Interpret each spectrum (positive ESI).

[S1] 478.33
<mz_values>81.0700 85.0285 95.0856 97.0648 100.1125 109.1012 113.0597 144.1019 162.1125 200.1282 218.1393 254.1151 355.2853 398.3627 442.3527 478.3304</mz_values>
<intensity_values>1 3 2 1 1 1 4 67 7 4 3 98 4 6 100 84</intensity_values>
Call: By mass alone: 162.1125 C7H16NO3+, 144.1019 C7H14NO2+. Observed at 635 s.

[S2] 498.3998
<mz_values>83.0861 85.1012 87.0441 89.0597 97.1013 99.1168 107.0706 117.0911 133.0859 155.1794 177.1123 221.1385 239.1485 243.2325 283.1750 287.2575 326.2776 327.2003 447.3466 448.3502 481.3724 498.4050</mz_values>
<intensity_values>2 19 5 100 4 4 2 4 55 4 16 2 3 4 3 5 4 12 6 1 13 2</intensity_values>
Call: By mass alone: 133.0859 C6H13O3+, 89.0597 C4H9O2+, 87.0441 C4H7O2+, 85.1012 C6H13+. Observed at 636 s.

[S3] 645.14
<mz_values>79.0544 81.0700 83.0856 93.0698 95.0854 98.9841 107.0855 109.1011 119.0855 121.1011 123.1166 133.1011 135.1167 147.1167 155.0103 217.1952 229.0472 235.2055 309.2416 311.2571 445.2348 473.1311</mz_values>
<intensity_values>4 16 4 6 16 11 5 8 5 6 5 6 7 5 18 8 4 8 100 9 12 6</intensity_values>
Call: By mass alone: 135.1167 C10H15+, 133.1011 C10H13+, 121.1011 C9H13+, 109.1011 C8H13+, 107.0855 C8H11+, 95.0854 C7H11+, 93.0698 C7H9+, 81.0700 C6H9+. Observed at 638 s.

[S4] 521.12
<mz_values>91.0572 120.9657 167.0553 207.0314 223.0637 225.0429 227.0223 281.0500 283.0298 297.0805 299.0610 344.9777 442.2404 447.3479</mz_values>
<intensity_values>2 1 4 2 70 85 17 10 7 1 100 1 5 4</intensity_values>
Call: Reads as siloxane background ion. Estimated probability 0.95. Observed at 638 s.

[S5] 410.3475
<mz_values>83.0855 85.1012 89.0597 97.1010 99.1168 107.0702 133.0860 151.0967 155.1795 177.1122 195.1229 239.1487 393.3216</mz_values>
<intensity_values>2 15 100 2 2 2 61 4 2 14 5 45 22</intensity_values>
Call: By mass alone: 133.0860 C6H13O3+, 89.0597 C4H9O2+, 85.1012 C6H13+. Observed at 639 s.

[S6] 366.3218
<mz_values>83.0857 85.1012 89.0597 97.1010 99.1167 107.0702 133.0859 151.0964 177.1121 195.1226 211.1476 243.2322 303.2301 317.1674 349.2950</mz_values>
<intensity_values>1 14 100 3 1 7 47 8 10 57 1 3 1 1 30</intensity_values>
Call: By mass alone: 151.0964 C6H15O4+, 133.0859 C6H13O3+, 107.0702 C4H11O3+, 89.0597 C4H9O2+, 85.1012 C6H13+. Observed at 639 s.

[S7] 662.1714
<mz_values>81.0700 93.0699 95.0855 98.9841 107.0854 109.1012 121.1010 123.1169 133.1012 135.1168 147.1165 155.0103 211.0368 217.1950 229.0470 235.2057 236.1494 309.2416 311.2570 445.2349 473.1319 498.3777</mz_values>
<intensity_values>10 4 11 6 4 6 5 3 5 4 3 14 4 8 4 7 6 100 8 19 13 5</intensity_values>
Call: By mass alone: 121.1010 C9H13+, 109.1012 C8H13+, 95.0855 C7H11+, 81.0700 C6H9+. Observed at 640 s.

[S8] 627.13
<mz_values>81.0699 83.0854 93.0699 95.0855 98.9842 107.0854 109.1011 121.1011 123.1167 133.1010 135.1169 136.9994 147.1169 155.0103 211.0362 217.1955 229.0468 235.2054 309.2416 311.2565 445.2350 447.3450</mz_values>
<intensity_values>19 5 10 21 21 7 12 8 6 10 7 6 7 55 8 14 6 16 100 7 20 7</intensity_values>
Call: By mass alone: 147.1169 C11H15+, 135.1169 C10H15+, 133.1010 C10H13+, 123.1167 C9H15+, 121.1011 C9H13+, 109.1011 C8H13+, 107.0854 C8H11+, 95.0855 C7H11+, 93.0699 C7H9+, 83.0854 C6H11+, 81.0699 C6H9+. Observed at 640 s.

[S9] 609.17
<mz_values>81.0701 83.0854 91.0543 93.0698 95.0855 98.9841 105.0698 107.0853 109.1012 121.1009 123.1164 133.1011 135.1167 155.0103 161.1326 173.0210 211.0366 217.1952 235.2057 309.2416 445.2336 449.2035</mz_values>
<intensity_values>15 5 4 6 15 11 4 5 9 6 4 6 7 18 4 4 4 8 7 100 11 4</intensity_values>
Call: By mass alone: 135.1167 C10H15+, 133.1011 C10H13+, 121.1009 C9H13+, 109.1012 C8H13+, 95.0855 C7H11+, 93.0698 C7H9+, 81.0701 C6H9+. Observed at 640 s.

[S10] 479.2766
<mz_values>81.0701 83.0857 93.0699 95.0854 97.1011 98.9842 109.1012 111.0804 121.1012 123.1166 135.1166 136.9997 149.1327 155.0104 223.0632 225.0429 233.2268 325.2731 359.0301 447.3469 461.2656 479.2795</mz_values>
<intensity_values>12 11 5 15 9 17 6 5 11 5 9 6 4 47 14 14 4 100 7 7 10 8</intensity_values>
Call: By mass alone: 135.1166 C10H15+, 121.1012 C9H13+, 109.1012 C8H13+, 97.1011 C7H13+, 95.0854 C7H11+, 83.0857 C6H11+, 81.0701 C6H9+. Observed at 640 s.

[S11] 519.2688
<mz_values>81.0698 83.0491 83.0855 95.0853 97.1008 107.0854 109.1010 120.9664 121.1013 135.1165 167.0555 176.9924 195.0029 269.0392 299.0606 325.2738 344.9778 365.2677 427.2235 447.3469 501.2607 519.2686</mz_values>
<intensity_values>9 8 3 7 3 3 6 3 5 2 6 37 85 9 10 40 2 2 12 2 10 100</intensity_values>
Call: By mass alone: 121.1013 C9H13+, 109.1010 C8H13+, 95.0853 C7H11+, 83.0491 C5H7O+, 81.0698 C6H9+. Observed at 641 s.

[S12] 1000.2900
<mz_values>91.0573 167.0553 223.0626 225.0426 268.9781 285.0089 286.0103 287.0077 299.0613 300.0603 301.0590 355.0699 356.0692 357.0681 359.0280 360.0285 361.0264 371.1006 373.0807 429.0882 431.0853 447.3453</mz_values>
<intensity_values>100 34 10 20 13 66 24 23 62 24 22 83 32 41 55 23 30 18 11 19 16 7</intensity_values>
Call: Reads as siloxane background ion. Estimated probability 0.95. Observed at 642 s.

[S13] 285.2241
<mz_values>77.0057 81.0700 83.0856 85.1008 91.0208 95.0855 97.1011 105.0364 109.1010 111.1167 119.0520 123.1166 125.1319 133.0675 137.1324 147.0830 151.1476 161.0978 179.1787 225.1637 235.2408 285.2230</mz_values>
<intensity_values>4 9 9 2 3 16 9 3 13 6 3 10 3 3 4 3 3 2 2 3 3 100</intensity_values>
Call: By mass alone: 151.1476 C11H19+, 137.1324 C10H17+, 125.1319 C9H17+, 123.1166 C9H15+, 111.1167 C8H15+, 109.1010 C8H13+, 97.1011 C7H13+, 95.0855 C7H11+, 85.1008 C6H13+, 83.0856 C6H11+, 81.0700 C6H9+. Observed at 642 s.

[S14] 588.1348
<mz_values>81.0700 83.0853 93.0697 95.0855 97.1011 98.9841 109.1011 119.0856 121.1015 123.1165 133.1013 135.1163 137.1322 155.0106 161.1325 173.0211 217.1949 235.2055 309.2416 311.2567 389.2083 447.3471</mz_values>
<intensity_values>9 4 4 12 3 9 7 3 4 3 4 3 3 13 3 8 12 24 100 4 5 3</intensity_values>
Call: By mass alone: 109.1011 C8H13+, 95.0855 C7H11+, 81.0700 C6H9+. Observed at 644 s.

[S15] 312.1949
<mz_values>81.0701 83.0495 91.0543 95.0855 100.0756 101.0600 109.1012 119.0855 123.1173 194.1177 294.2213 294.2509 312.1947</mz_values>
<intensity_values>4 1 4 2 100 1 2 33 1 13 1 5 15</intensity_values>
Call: By mass alone: 119.0855 C9H11+, 100.0756 C5H10NO+. Observed at 645 s.

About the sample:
Source given for the study: environmental samples
Acquired on: Q Exactive
Preparation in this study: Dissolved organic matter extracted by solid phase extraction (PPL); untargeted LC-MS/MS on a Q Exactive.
Extract: solid phase extraction PPL
Material: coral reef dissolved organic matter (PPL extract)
Setting: coral reef incubation experiment
Data set: Coral reef DOM - REACTOME Hawaii 2017
